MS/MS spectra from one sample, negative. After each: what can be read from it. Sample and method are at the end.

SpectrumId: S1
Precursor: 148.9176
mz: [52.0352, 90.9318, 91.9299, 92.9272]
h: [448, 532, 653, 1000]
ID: Likely inorganic or metal-containing ion. tR 4.0 min. Collision energy 21.5.

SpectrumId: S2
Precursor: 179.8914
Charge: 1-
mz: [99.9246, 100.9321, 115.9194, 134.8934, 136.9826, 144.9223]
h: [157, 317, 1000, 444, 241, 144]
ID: Likely inorganic or metal-containing ion. tR 4.1 min. Collision energy 21.5.

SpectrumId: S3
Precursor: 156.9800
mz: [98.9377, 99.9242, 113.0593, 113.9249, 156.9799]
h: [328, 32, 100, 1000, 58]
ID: Likely inorganic or metal-containing ion. tR 4.0 min. Collision energy 21.5.

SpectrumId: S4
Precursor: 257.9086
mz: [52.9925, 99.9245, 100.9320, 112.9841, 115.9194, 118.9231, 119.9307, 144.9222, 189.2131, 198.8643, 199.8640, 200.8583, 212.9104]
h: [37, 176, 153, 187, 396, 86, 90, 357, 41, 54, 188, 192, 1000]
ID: Likely inorganic or metal-containing ion. tR 4.0 min. Collision energy 21.5.

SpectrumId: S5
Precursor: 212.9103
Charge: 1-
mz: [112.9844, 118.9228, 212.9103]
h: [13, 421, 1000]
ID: Likely inorganic or metal-containing ion. tR 4.1 min. Collision energy 21.5.

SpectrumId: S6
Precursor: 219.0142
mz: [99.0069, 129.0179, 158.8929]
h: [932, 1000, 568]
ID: Best ion formula, uncertain: C7H7O8-. A better scan would help confirm this. The spectrum may be mixed. tR 4.1 min. Collision energy 21.5.

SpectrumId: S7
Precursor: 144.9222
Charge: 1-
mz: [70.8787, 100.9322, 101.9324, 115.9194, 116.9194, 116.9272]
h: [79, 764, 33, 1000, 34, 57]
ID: Likely inorganic or metal-containing ion. tR 4.1 min. Collision energy 21.5.

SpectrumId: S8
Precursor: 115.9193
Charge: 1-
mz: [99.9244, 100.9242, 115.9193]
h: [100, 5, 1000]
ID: Likely inorganic or metal-containing ion. A better scan would help confirm this. tR 4.1 min. Collision energy 21.5.

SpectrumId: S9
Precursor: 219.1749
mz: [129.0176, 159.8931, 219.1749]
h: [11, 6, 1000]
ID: Best ion formula, uncertain: C15H23O-. A better scan would help confirm this. tR 4.0 min. Collision energy 21.5.

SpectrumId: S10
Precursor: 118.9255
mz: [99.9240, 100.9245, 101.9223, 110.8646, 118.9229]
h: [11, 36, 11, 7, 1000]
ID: Likely inorganic or metal-containing ion. tR 4.0 min. Collision energy 21.5.

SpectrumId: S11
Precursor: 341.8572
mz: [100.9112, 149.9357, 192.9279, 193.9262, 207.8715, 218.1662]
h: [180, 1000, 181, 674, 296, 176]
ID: Likely inorganic or metal-containing ion. tR 4.1 min. Collision energy 21.5.

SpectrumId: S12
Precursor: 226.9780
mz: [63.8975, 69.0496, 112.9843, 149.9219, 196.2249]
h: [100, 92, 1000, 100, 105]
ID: Likely inorganic or metal-containing ion. tR 4.0 min. Collision energy 21.5.

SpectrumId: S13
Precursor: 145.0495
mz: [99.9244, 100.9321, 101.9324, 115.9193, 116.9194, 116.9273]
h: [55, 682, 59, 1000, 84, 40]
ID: Likely inorganic or metal-containing ion. The spectrum may be mixed. tR 4.0 min. Collision energy 21.5.

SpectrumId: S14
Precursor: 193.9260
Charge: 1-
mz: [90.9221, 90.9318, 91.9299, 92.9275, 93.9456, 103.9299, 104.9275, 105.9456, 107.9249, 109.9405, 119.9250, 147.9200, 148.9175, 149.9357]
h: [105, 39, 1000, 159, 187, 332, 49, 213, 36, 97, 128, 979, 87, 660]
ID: Likely inorganic or metal-containing ion. tR 4.1 min. Collision energy 21.5.

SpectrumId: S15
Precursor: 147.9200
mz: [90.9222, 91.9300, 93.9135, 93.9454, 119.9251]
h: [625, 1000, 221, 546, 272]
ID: Likely inorganic or metal-containing ion. tR 4.1 min. Collision energy 21.5.

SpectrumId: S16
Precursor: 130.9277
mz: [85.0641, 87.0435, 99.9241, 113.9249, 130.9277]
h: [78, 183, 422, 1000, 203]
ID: Likely inorganic or metal-containing ion. tR 4.0 min. Collision energy 21.5.

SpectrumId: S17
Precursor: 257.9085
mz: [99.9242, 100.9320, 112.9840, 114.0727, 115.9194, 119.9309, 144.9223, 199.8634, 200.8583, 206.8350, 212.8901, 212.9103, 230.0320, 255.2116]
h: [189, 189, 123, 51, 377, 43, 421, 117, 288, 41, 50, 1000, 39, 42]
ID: Likely inorganic or metal-containing ion. tR 4.2 min. Collision energy 21.5.

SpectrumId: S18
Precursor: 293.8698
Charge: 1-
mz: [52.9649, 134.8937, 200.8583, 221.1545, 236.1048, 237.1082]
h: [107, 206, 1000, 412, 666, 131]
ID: Likely inorganic or metal-containing ion. The spectrum may be mixed. tR 4.1 min. Collision energy 21.5.

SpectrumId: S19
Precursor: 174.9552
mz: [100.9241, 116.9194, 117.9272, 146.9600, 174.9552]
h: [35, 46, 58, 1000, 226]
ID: Likely inorganic or metal-containing ion. tR 4.2 min. Collision energy 21.5.

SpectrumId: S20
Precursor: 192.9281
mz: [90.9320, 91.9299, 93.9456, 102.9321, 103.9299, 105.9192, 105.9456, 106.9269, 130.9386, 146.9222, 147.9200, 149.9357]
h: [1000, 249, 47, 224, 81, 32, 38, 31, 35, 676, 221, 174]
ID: Likely inorganic or metal-containing ion. tR 4.1 min. Collision energy 21.5.

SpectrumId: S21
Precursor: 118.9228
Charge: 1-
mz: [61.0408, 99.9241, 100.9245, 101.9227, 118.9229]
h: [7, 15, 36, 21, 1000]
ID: Likely inorganic or metal-containing ion. tR 4.2 min. Collision energy 21.5.

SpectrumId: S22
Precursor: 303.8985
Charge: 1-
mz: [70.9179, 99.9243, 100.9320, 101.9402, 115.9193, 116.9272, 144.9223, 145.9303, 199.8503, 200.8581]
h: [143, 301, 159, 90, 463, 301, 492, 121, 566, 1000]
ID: Likely inorganic or metal-containing ion. tR 4.1 min. Collision energy 21.5.

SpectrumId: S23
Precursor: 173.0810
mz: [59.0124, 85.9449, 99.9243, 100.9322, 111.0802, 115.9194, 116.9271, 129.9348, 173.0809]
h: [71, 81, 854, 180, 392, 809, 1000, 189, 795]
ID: Likely inorganic or metal-containing ion. tR 4.1 min. Collision energy 21.5.

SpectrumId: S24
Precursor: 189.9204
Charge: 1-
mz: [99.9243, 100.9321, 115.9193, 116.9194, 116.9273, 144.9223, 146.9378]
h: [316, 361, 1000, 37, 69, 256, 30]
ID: Likely inorganic or metal-containing ion. tR 4.1 min. Collision energy 21.5.

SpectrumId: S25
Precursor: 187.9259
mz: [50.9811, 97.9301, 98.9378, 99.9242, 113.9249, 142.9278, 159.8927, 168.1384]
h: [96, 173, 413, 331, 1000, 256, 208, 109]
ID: Likely inorganic or metal-containing ion. tR 4.0 min. Collision energy 21.5.

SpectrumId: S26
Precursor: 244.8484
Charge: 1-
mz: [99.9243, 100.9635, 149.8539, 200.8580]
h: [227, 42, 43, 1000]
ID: Likely inorganic or metal-containing ion. A better scan would help confirm this. tR 4.2 min. Collision energy 21.5.

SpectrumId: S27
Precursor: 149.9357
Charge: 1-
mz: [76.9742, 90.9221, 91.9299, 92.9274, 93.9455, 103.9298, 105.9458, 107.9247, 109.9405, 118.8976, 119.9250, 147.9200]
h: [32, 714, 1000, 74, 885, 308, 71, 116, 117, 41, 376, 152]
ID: Likely inorganic or metal-containing ion. tR 4.1 min. Collision energy 21.5.

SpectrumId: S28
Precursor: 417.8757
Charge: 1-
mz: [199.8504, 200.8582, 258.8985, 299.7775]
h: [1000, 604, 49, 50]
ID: Likely inorganic or metal-containing ion. tR 4.0 min. Collision energy 21.5.

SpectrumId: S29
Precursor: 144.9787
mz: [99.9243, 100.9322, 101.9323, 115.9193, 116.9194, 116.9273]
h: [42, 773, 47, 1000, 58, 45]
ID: Likely inorganic or metal-containing ion. The spectrum may be mixed. tR 4.1 min. Collision energy 21.5.

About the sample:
Species: Solanum lycopersicum
MS platform: Thermo Q Exactive Plus Orbitrap
Sample metadata: material: roots; method: C30 reversed phase, negative mode; treatment: hypoxia (48 h waterlogging); extract: isopropanol/chloroform/methanol lipid extraction; strain: Moneymaker; chromatography: Reversed phase; Thermo Accucore C30 (150 x 2.1mm,2.6um)
Dataset: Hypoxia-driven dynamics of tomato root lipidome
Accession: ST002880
